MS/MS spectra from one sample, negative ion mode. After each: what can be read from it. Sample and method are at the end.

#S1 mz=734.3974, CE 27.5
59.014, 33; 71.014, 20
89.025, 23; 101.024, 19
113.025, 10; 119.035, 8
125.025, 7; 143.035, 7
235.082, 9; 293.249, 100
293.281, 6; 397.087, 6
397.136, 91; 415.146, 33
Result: Tentative composition C35H60NO15-. Estimated probability 0.60.
Fragment ions: 59.014 = C2H3O2- | 71.014 = C3H3O2- | 89.025 = C3H5O3- | 101.024 = C4H5O3- | 113.025 = C5H5O3- | 119.035 = C4H7O4- | 125.025 = C6H5O3- | 143.035 = C6H7O4- | 235.082 = C9H15O7- | 293.249 = C19H33O2- | 397.136 = C15H25O12- | 415.146 = C15H27O13-

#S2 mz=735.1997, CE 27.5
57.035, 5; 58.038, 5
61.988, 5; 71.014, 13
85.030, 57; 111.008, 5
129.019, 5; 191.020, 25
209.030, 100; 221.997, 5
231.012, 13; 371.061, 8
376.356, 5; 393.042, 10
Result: Small ions: 85.030 C4H5O2-, 71.014 C3H3O2-, 57.035 C3H5O-.

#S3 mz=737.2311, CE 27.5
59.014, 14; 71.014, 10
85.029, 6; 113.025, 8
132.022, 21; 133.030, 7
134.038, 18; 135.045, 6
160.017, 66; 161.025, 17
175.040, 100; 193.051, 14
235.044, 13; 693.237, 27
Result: C34H41O18-; most likely C34H42O18 as [M-H]-. No structure assigned. Estimated probability 0.83.
Candidates for C34H42O18 [M-H]-, with the chance of each: COc1cc(C=CC(=O)OCC2OC(OC3(CO)OC(CO)C(O)C3OC(=O)C=Cc3cc(OC)c(OC)c(OC)c3)C(O)C(O)C2O)ccc1O 0.10 | COc1cc(C=CC(=O)OC2C(CO)OC(OCC(O)c3ccc(O)c(O)c3)C(O)C2OC2OC(C)C(OC(C)=O)C(OC(C)=O)C2O)ccc1O 0.03 | not listed 0.87
Fragment ions: 59.014 = C2H3O2- | 71.014 = C3H3O2- | 85.029 = C4H5O2- | 113.025 = C5H5O3- | 133.030 = C8H5O2- | 134.038 = C8H6O2-• | 135.045 = C8H7O2- | 161.025 = C9H5O3- | 175.040 = C10H7O3- | 193.051 = C10H9O4-

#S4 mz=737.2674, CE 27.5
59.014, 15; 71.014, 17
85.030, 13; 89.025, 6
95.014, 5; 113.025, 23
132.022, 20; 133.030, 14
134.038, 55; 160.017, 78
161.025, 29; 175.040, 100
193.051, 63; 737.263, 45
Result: Tentative composition C35H45O17-. Estimated probability 0.58.
Fragment ions: 59.014 = C2H3O2- | 71.014 = C3H3O2- | 85.030 = C4H5O2- | 89.025 = C3H5O3- | 95.014 = C5H3O2- | 113.025 = C5H5O3- | 133.030 = C8H5O2- | 134.038 = C8H6O2-• | 161.025 = C9H5O3- | 175.040 = C10H7O3- | 193.051 = C10H9O4- | 737.263 = C35H45O17- (precursor)

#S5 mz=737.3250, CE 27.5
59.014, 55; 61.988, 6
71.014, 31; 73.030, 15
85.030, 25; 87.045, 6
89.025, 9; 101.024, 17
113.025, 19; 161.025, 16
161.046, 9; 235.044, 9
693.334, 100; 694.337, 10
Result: Tentative formulas, best first: C34H49N4O14- (score 0.10, explains 93%). Small ions: 113.025 C5H5O3-, 101.024 C4H5O3-, 89.025 C3H5O3-, 87.045 C4H7O2-, 85.030 C4H5O2-, 73.030 C3H5O2-, 71.014 C3H3O2-, 59.014 C2H3O2-.

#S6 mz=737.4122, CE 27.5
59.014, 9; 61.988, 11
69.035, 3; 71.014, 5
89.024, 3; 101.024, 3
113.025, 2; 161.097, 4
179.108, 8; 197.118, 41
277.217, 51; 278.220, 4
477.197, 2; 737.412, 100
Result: Tentative composition C39H61O13-. Estimated probability 0.81.
Fragment ions: 59.014 = C2H3O2- | 69.035 = C4H5O- | 71.014 = C3H3O2- | 89.024 = C3H5O3- | 101.024 = C4H5O3- | 113.025 = C5H5O3- | 161.097 = C11H13O- | 179.108 = C11H15O2- | 197.118 = C11H17O3- | 277.217 = C18H29O2- | 737.412 = C39H61O13- (precursor)

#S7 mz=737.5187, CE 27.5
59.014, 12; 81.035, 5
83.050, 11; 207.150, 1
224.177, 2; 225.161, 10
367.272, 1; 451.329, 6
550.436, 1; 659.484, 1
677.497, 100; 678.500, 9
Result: Losses from the precursor: C2H4O2 to 677.497. Small ions: 83.050 C5H7O-, 59.014 C2H3O2-.

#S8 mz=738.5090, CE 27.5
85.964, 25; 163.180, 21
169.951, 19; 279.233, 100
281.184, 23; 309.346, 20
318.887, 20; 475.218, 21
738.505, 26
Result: Probably PE 36:4, C41H74NO8P, as [M-H]-.

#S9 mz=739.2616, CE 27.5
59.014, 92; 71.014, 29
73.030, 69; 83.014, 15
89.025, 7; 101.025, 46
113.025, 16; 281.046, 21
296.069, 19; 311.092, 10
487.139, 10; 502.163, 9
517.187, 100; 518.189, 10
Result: Tentative composition C38H43O15-. Estimated probability 0.58.
Fragment ions: 59.014 = C2H3O2- | 71.014 = C3H3O2- | 73.030 = C3H5O2- | 83.014 = C4H3O2- | 89.025 = C3H5O3- | 101.025 = C4H5O3- | 113.025 = C5H5O3- | 281.046 = C16H9O5- | 296.069 = C17H12O5-• | 311.092 = C18H15O5- | 487.139 = C28H23O8- | 517.187 = C30H29O8-

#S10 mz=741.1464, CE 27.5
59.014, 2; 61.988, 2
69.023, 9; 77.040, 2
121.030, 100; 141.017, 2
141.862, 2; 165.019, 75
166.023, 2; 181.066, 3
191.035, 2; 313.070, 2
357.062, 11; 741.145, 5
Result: [M-H]- of C38H30O16; best candidate, uncertain: O=C(O)c1ccc(C(=O)OCCOC(=O)c2ccc(C(=O)OCCOC(=O)c3ccc(C(=O)OCCOC(=O)c4ccc(C(=O)O)cc4)cc3)cc2)cc1. Estimated probability 0.55.
Candidates for C38H30O16 [M-H]-, with the chance of each: O=C(O)c1ccc(C(=O)OCCOC(=O)c2ccc(C(=O)OCCOC(=O)c3ccc(C(=O)OCCOC(=O)c4ccc(C(=O)O)cc4)cc3)cc2)cc1 0.55 | O=C(O)c1cccc(C(=O)OCCOC(=O)c2cccc(C(=O)OCCOC(=O)c3cccc(C(=O)OCCOC(=O)c4cccc(C(=O)O)c4)c3)c2)c1 (in silico) 0.03 | not listed 0.42
Fragment ions: 121.030 = C7H5O2- | 165.019 = C8H5O4- | 357.062 = C18H13O8- | 741.145 = C38H29O16- (precursor)

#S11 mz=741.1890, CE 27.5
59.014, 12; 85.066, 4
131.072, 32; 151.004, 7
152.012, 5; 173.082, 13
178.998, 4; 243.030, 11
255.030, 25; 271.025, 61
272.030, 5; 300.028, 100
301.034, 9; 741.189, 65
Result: [M-H]- of C32H38O20; a weak lead is CC1OC(OCC2OC(Oc3c(-c4ccc(O)c(O)c4)oc4cc(O)cc(O)c4c3=O)C(OC3OCC(O)(CO)C3O)C(O)C2O)C(O)C(O)C1O or something close to it. Likely class: Flavonoids. Estimated probability 0.52.
Candidates for C32H38O20 [M-H]-, with the chance of each: CC1OC(OCC2OC(Oc3c(-c4ccc(O)c(O)c4)oc4cc(O)cc(O)c4c3=O)C(OC3OCC(O)(CO)C3O)C(O)C2O)C(O)C(O)C1O 0.20 | Helicianeoide B, CC1OC(Oc2c(-c3ccc(O)c(O)c3)oc3cc(O)cc(O)c3c2=O)C(OC2OC(COC3OCC(O)C(O)C3O)C(O)C(O)C2O)C(O)C1O 0.05 | quercetin 3-(2G-xylosylrutinoside), CC1OC(OCC2OC(Oc3c(-c4ccc(O)c(O)c4)oc4cc(O)cc(O)c4c3=O)C(OC3OCC(O)C(O)C3O)C(O)C2O)C(O)C(O)C1O 0.05 | not listed 0.70
Fragment ions: 59.014 = C2H3O2- | 131.072 = C6H11O3- | 173.082 = C8H13O4- | 243.030 = C13H7O5- | 300.028 = C15H8O7-• | 741.189 = C32H37O20- (precursor)

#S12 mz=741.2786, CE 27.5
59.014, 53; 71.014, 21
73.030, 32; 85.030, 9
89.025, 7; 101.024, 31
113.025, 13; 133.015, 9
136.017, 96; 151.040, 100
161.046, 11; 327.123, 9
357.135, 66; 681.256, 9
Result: Small ions: 113.025 C5H5O3-, 101.024 C4H5O3-, 89.025 C3H5O3-, 85.030 C4H5O2-, 73.030 C3H5O2-, 71.014 C3H3O2-, 59.014 C2H3O2-.

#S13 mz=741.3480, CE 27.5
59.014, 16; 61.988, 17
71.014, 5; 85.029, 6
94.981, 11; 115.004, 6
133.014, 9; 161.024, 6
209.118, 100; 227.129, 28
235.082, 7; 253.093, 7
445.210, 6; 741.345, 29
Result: Small ions: 115.004 C4H3O4-, 85.029 C4H5O2-, 71.014 C3H3O2-, 59.014 C2H3O2-.

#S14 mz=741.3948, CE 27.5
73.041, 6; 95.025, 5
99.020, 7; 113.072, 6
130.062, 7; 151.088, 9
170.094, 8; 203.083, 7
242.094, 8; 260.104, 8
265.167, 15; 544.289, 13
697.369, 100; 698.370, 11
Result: Small ions: 170.094 C7H12N3O2-, 151.088 C8H11N2O-, 113.072 C5H9N2O-, 99.020 C3H3N2O2-, 73.041 C2H5N2O-.

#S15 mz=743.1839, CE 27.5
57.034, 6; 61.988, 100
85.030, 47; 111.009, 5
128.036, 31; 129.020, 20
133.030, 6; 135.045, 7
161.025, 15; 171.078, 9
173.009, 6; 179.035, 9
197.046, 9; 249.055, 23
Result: Tentative formulas, best first: C23H39N2O25- (score 0.25, explains 100%). Small ions: 173.009 C6H5O6-, 171.078 C7H11N2O3-, 129.020 C5H5O4-, 128.036 C5H6NO3-, 111.009 C5H3O3-, 85.030 C4H5O2-, 57.034 C3H5O-.

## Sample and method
Organism listed for the study: Leonurus japonicus
MS platform: Q Exactive
Project: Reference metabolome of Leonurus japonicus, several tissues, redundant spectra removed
